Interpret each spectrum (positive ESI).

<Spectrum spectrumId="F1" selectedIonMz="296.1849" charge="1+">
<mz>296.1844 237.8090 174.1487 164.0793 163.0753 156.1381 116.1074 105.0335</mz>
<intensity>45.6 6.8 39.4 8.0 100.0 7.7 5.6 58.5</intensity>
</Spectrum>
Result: Formula candidates: C16H26NO4+, score 0.65. Under C16H26NO4+: fragment formulas: 174.1487 C9H20NO2+, 163.0753 C10H11O2+, 156.1381 C9H18NO+, 116.1074 C6H14NO+, 105.0335 C7H5O+. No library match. Elutes at 201 s.

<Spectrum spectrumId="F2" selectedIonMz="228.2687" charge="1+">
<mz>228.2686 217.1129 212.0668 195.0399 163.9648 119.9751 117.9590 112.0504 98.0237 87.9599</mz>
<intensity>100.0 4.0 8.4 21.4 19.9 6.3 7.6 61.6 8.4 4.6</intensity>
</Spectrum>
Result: No formula scored well. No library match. Elutes at 209 s.

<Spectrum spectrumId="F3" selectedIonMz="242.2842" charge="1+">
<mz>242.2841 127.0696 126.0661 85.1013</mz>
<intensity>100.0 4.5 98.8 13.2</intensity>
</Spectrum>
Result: Ion formula probably C16H36N+. This scan alone may not settle the call. Elutes at 212 s.

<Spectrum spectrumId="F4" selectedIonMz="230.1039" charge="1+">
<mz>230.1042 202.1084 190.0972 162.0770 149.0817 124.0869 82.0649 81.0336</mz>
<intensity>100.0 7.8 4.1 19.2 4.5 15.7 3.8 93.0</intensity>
<assignment>"C11H12N5O+ precursor" "C10H12N5+ loss of CO" "C10H12N3O+ loss of CN2" "C7H8N5+ loss of C4H4O" "C7H9N4+ loss of C4H3NO" "" "C5H8N+" "C5H5O+"</assignment>
</Spectrum>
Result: [M+H]+ of C11H11N5O; a weak lead is Cn1cnc2c(NCc3ccco3)ncnc21 or something close to it. (p = 0.53). Elutes at 206 s.
Chance of each structure for C11H11N5O [M+H]+: Cn1cnc2c(NCc3ccco3)ncnc21, p=0.17; none of these, p=0.83

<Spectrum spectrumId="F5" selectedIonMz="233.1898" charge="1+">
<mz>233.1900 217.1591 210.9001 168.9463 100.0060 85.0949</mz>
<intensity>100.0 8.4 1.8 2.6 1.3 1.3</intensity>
<assignment>"C16H25O+ precursor" "C15H21O+ loss of CH4" "" "" "" ""</assignment>
</Spectrum>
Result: Ion formula probably C16H25O+. (p = 0.85). Elutes at 211 s.
Chance of each structure for C16H24O [M+H]+: C=C1CCCC2(C)C1CCC2C(C)C=CC=O, p=0.12; 1-(2,6,6-Trimethyl-2-cyclohexen-1-yl)-1,6-heptadien-3-one, C=CCCC(=O)C=CC1C(C)=CCCC1(C)C, p=0.06; none of these, p=0.82

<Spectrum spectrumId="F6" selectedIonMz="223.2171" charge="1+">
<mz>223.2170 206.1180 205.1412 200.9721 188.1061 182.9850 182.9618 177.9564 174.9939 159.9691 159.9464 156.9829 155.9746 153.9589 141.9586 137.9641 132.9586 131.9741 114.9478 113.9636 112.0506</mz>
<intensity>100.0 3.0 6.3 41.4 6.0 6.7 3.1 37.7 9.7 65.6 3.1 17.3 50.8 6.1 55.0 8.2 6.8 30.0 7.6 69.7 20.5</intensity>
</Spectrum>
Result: Ion formula probably C14H27N2+. This ion alone may not settle the call. Much of the strong signal is not assigned to this ion. Elutes at 209 s.

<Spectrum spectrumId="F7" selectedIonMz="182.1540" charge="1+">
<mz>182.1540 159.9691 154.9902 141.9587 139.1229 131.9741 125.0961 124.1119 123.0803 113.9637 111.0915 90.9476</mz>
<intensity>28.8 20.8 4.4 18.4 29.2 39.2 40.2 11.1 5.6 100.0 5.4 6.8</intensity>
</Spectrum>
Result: Ion C11H20NO+, likely [M+H]+ of C11H19NO; structure open. Much of the strong signal is not assigned to this ion. Elutes at 212 s.

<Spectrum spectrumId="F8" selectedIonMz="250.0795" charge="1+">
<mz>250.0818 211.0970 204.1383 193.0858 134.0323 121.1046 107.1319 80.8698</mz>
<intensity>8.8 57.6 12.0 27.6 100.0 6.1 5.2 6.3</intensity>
<assignment>"C9H13N3NaO4+ precursor" "" "" "" "C4H5N3NaO+" "" "" ""</assignment>
</Spectrum>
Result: [M+Na]+ of C9H13N3O4; best candidate, uncertain: Deoxycytidine, N=c1ccn(C2CC(O)C(CO)O2)c(O)n1. (p = 0.61). Elutes at 200 s.
Chance of each structure for C9H13N3O4 [M+Na]+: Deoxycytidine, N=c1ccn(C2CC(O)C(CO)O2)c(O)n1, p=0.61; CC1OC(n2ccc(N)nc2=O)C(O)C1O, p=0.04; none of these, p=0.35

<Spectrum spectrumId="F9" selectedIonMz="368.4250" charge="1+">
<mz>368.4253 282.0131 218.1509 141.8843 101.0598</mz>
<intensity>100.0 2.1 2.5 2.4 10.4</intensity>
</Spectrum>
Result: Ion formula probably C25H54N+. Elutes at 211 s.

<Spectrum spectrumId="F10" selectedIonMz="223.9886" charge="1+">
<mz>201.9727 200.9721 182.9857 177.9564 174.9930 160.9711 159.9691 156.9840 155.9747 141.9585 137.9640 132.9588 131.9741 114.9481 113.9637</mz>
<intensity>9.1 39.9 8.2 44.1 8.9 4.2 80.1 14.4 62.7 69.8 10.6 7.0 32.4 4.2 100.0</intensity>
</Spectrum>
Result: Reads as inorganic or metal-containing ion. (p = 0.80). Elutes at 201 s.

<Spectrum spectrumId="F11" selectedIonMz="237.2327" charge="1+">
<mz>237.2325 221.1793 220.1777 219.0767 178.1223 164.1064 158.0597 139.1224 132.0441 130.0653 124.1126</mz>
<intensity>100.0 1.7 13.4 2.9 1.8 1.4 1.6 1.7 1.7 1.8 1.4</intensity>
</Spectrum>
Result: Small ions: 139.1224 C8H15N2+, 124.1126 C8H14N+. No formula scored well. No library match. Elutes at 204 s.

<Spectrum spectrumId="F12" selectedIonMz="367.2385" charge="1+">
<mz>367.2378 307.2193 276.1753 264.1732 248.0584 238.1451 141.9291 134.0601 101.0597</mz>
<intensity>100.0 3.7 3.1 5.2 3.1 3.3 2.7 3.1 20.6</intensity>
<assignment>"C23H31N2O2+ precursor" "" "C20H22N+ loss of C3H9NO2" "" "" "" "" "C8H8NO+" "C5H9O2+"</assignment>
</Spectrum>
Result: [M+H]+ of C23H30N2O2; best candidate, uncertain: Fumigaclavine C, C=CC(C)(C)c1[nH]c2cccc3c2c1CC1C3C(OC(C)=O)C(C)CN1C. This scan alone may not settle the call. (p = 0.65). Elutes at 206 s.
Chance of each structure for C23H30N2O2 [M+H]+: Fumigaclavine C, C=CC(C)(C)c1[nH]c2cccc3c2c1CC1C3C(OC(C)=O)C(C)CN1C, p=0.65; none of these, p=0.35

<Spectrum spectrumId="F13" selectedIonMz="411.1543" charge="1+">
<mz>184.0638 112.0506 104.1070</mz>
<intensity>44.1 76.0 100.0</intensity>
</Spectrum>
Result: Small ions: 112.0506 C4H6N3O+, 104.1070 C5H14NO+. Commonly read as 104.1070 (choline), though other structures fit. Formula candidates: C14H27N4O8S+, score 0.34. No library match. Elutes at 197 s.

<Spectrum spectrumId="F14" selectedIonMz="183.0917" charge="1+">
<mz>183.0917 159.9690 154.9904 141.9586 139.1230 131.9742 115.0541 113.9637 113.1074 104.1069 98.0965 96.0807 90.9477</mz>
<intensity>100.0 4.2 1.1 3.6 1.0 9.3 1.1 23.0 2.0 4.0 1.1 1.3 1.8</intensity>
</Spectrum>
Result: Small ions: 104.1069 C5H14NO+. Commonly read as 104.1069 (choline), though other structures fit. No formula scored well. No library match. Elutes at 205 s.

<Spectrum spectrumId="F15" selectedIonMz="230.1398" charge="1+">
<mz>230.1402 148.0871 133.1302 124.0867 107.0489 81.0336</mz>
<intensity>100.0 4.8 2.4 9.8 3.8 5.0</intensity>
<assignment>"C12H16N5+ precursor" "C8H10N3+ loss of C4H6N2" "" "C6H10N3+" "" ""</assignment>
</Spectrum>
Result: Composition C12H16N5+; not identified further. This scan alone may not settle the call. (p = 0.98). Elutes at 210 s.

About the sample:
Organism: Homo sapiens
Acquired on: Q Exactive
Study design: Sputum methanol extracts from cystic fibrosis patients treated with tobramycin were analysed by HILIC LC-MS/MS to detect tobramycin and its metabolites. Some patients had Aspergillus reads in oxygen experiments and others did not. Each patient has five replicate injections.
Clinical group: cystic fibrosis
Method: HILIC positive DDA Q Exactive
Material: sputum
Aspergillus reads: present
Extract: methanol, then water/methanol 4:1
Treatment: tobramycin
Title: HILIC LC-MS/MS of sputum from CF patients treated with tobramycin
Keywords: Cystic fibrosis, HILIC, Sputum
